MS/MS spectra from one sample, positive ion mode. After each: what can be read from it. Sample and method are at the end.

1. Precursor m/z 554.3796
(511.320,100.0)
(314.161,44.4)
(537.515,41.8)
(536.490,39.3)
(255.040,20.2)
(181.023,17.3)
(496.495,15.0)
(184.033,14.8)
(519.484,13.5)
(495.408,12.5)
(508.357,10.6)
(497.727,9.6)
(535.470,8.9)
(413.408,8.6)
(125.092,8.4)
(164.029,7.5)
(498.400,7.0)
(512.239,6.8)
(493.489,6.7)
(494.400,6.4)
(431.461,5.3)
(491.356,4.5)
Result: Ion formula probably C27H57NO8P+. A better scan would help confirm this. RT = 20.4 min

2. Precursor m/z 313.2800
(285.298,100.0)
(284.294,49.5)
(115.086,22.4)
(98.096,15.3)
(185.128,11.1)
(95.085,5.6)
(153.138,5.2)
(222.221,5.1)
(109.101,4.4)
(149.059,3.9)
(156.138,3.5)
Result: By mass alone: 98.096 C6H12N+, 95.085 C7H11+. RT = 20.5 min

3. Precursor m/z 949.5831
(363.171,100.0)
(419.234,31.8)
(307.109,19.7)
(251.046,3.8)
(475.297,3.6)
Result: Ion formula probably C56H87O8P2+. RT = 20.5 min.
Ranked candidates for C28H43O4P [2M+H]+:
- 30% bis(2,4-ditert-butylphenyl) hydrogen phosphate, CC(C)(C)c1ccc(OP(=O)(O)Oc2ccc(C(C)(C)C)cc2C(C)(C)C)c(C(C)(C)C)c1
- 70% other
Peak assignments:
- 307.109: C16H20O4P+
- 363.171: C20H28O4P+

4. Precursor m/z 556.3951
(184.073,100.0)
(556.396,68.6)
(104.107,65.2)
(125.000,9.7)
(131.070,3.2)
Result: By mass alone: 104.107 C5H14NO+. Commonly read as 104.107 (choline), though other structures fit. Ranked ion formulas (unconfirmed): C27H59NO8P+ (score 0.27, explains 94%). RT = 20.7 min

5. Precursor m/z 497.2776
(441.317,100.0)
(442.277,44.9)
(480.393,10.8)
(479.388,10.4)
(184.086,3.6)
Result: The ion is C28H43NaO4P+. This ion alone may not settle the call. Much of the strong signal is not assigned to this ion. RT = 20.7 min

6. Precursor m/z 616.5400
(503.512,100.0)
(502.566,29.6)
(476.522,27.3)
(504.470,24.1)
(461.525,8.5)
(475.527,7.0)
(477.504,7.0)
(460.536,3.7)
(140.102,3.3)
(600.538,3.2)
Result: Reads as inorganic or metal-containing ion. A better scan would help confirm this. RT = 20.7 min

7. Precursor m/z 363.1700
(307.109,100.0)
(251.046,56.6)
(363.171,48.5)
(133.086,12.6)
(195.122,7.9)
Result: C20H28O4P+; most likely C20H27O4P as [M+H]+. No structure assigned. Class: Organic phosphoric acids and derivatives. RT = 20.8 min.
Ranked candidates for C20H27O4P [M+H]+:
- 28% bis(4-tert-butylphenyl) hydrogen phosphate, CC(C)(C)c1ccc(OP(=O)(O)Oc2ccc(C(C)(C)C)cc2)cc1
- 8% bis(2-tert-butylphenyl) hydrogen phosphate, CC(C)(C)c1ccccc1OP(=O)(O)Oc1ccccc1C(C)(C)C
- 64% other
Peak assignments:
- 251.046: C12H12O4P+
- 307.109: C16H20O4P+ loss of C4H8
- 363.171: precursor

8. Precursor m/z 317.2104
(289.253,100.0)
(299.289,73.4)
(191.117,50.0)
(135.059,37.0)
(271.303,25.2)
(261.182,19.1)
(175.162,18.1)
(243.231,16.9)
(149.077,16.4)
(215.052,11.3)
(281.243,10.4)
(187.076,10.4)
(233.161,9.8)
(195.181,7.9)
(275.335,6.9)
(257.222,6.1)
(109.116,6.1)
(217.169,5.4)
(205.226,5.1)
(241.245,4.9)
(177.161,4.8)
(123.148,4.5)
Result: The ion is C20H29O3+. A better scan would help confirm this. Much of the strong signal is not assigned to this ion. RT = 20.8 min

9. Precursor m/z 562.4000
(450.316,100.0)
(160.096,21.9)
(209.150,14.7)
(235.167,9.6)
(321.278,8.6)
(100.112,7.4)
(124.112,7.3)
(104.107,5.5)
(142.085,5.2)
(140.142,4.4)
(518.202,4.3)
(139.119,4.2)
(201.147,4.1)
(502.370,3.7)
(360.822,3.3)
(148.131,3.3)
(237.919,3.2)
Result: By mass alone: 124.112 C8H14N+, 104.107 C5H14NO+, 100.112 C6H14N+. RT = 20.8 min

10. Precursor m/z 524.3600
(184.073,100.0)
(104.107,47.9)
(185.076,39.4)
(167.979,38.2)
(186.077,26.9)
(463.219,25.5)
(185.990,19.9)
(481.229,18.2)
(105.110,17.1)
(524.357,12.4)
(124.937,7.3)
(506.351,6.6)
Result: The ion is C26H53NO7P+. What was isolated is the M+2 isotope of that ion. RT = 21.0 min

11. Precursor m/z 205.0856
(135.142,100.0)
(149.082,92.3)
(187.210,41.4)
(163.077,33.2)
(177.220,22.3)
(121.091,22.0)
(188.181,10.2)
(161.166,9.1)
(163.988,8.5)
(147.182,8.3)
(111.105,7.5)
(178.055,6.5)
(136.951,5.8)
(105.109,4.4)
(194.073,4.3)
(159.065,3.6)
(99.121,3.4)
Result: The ion is C12H13O3+. A better scan would help confirm this. Much of the strong signal is not assigned to this ion. RT = 21.0 min

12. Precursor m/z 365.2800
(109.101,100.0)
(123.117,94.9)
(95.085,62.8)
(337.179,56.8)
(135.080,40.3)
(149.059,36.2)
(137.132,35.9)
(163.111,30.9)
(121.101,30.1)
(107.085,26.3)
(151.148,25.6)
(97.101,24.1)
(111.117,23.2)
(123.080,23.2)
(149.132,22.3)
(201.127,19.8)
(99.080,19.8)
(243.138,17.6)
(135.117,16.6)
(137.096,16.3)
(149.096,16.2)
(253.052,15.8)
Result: By mass alone: 151.148 C11H19+, 149.132 C11H17+, 137.132 C10H17+, 135.117 C10H15+, 123.117 C9H15+, 121.101 C9H13+, 111.117 C8H15+, 109.101 C8H13+, 107.085 C8H11+, 97.101 C7H13+, 95.085 C7H11+. Ranked ion formulas (unconfirmed): C26H37O+ (score 0.11, explains 85%). RT = 21.0 min

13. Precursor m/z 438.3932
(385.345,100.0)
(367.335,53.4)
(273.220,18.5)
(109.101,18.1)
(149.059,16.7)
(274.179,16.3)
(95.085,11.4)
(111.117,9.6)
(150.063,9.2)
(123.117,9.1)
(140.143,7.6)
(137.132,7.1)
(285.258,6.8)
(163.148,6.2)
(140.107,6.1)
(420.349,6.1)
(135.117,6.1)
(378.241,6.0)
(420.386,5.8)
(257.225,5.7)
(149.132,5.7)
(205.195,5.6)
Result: Ion formula probably C27H52NO3+. RT = 21.1 min.
Ranked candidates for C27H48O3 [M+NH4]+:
- 9% Cholestane-3,5,6-triol, CC(C)CCCC(C)C1CCC2C3CC(O)C4(O)CC(O)CCC4(C)C3CCC12C
- 4% 5beta-cholestane-3alpha,7alpha,12alpha-triol, CC(C)CCCC(C)C1CCC2C3C(O)CC4CC(O)CCC4(C)C3CC(O)C12C
- 87% other
Peak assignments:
- 95.085: C7H11+
- 109.101: C8H13+
- 111.117: C8H15+
- 123.117: C9H15+
- 135.117: C10H15+
- 137.132: C10H17+
- 149.059: C9H9O2+
- 149.132: C11H17+
- 163.148: C12H19+
- 205.195: C15H25+
- 367.335: C27H43+ loss of H9NO3
- 385.345: C27H45O+ loss of 2 H2O + NH3

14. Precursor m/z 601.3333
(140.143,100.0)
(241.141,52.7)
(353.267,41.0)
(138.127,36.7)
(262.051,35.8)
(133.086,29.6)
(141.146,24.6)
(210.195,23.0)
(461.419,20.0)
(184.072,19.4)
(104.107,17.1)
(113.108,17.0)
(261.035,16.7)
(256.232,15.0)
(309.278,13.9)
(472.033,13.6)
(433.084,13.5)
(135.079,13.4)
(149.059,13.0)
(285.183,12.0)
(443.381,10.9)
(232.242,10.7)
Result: The ion is C27H54O12P+. This ion alone may not settle the call. RT = 21.1 min

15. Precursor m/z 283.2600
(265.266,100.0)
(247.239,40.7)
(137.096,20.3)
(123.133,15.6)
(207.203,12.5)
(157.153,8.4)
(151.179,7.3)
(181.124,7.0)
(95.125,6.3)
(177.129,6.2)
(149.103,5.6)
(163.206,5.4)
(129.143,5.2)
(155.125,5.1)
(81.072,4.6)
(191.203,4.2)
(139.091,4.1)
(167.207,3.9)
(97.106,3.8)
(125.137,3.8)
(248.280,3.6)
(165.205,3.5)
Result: The ion is C18H35O2+. A better scan would help confirm this. Much of the strong signal is not assigned to this ion. RT = 21.3 min

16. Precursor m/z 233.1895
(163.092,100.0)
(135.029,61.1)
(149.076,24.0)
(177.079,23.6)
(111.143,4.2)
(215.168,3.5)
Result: The ion is C16H25O+. A better scan would help confirm this. Much of the strong signal is not assigned to this ion. RT = 21.3 min

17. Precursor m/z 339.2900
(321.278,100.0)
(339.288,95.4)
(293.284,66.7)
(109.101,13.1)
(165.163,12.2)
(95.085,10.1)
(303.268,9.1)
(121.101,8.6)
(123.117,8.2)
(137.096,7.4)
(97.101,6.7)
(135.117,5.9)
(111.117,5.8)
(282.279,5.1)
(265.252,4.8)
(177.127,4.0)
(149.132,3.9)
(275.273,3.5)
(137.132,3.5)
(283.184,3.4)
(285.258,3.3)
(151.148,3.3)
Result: C21H39O3+; most likely C21H38O3 as [M+H]+. No structure assigned. RT = 21.3 min.
Peak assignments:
- 95.085: C7H11+
- 97.101: C7H13+
- 109.101: C8H13+
- 111.117: C8H15+
- 121.101: C9H13+
- 123.117: C9H15+
- 135.117: C10H15+
- 137.096: C9H13O+
- 165.163: C12H21+
- 177.127: C12H17O+
- 265.252: C18H33O+ loss of C3H6O2
- 293.284: C20H37O+ loss of CH2O2
- 303.268: C21H35O+ loss of 2 H2O
- 321.278: C21H37O2+ loss of H2O
- 339.288: precursor

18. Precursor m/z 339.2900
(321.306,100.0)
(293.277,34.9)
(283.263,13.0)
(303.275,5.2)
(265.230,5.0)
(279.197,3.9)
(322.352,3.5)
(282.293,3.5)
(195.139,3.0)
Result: The ion is C21H39O3+. A better scan would help confirm this. Much of the strong signal is not assigned to this ion. RT = 21.3 min

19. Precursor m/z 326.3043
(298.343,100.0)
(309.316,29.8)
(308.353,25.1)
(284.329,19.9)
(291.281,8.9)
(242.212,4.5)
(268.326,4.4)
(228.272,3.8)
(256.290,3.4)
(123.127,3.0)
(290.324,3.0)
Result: The ion is C20H40NO2+. Much of the strong signal is not assigned to this ion. RT = 21.4 min

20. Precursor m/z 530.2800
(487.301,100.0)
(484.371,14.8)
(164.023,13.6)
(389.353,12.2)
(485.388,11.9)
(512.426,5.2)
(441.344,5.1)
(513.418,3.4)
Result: The ion is C24H46NNaO8P+. A better scan would help confirm this. Much of the strong signal is not assigned to this ion. RT = 21.6 min

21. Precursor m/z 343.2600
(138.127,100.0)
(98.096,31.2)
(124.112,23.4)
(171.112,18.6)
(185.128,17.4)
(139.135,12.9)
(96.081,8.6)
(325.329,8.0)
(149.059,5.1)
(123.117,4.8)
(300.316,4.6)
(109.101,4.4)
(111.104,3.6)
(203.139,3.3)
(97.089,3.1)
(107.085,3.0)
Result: Ion formula probably C21H36NaO2+. This ion alone may not settle the call. Much of the strong signal is not assigned to this ion. RT = 21.6 min

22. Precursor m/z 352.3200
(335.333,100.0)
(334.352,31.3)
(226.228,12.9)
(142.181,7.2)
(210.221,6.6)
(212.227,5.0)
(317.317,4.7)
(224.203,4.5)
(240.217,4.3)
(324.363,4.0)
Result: The ion is C22H42NO2+. A better scan would help confirm this. Much of the strong signal is not assigned to this ion. RT = 21.7 min

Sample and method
Species: Homo sapiens
MS platform: LTQ Orbitrap Velos
Study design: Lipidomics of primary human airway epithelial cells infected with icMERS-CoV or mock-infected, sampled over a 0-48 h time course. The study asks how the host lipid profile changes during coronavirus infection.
Treatment: mock infection
Method: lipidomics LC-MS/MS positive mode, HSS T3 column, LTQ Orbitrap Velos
Material: primary human airway epithelial cells
Time: 0 h
Title: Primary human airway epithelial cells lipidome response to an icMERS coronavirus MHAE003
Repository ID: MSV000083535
